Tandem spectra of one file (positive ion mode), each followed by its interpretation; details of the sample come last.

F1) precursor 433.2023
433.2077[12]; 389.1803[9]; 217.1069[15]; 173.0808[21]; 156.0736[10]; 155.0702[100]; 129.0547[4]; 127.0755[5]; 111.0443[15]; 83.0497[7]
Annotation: Tentatively 1,4,7,14,17,20-hexaoxacyclohexacosane-8,13,21,26-tetrone, O=C1CCCCC(=O)OCCOCCOC(=O)CCCCC(=O)OCCOCCO1 (C20H32O10, [M+H]+). Class: Carboxylic acids and derivatives. Estimated probability 0.67. RT 189 s.
Possible structures for C20H32O10 [M+H]+ (probability): 0.67 1,4,7,14,17,20-hexaoxacyclohexacosane-8,13,21,26-tetrone, O=C1CCCCC(=O)OCCOCCOC(=O)CCCCC(=O)OCCOCCO1; 0.33 other
Peak formulas, by exact mass: 433.2077 C20H33O10+ (precursor); 389.1803 C18H29O9+; 217.1069 C10H17O5+; 129.0547 C6H9O3+; 127.0755 C7H11O2+; 111.0443 C6H7O2+; 83.0497 C5H7O+

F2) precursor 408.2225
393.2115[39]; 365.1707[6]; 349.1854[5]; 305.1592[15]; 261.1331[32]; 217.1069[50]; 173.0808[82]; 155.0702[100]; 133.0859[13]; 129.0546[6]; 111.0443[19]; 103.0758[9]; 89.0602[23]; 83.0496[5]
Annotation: Tentative composition C18H34NO9+. The call may need more than this one scan. Estimated probability 0.59. RT 190 s.
Peak formulas, by exact mass: 349.1854 C16H29O8+; 305.1592 C14H25O7+; 261.1331 C12H21O6+; 217.1069 C10H17O5+; 129.0546 C6H9O3+; 111.0443 C6H7O2+; 103.0758 C5H11O2+; 89.0602 C4H9O2+; 83.0496 C5H7O+

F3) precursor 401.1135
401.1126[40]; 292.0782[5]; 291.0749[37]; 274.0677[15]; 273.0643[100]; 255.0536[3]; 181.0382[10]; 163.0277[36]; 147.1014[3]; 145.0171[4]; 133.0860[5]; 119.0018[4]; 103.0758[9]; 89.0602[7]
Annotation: Small ions: 89.0602 C4H9O2+. Tentative formulas, best first: C15H21N4O7S+ (score 0.10, explains 98%). RT 190 s.

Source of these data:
Species: Homo sapiens
MS platform: Q Exactive
Study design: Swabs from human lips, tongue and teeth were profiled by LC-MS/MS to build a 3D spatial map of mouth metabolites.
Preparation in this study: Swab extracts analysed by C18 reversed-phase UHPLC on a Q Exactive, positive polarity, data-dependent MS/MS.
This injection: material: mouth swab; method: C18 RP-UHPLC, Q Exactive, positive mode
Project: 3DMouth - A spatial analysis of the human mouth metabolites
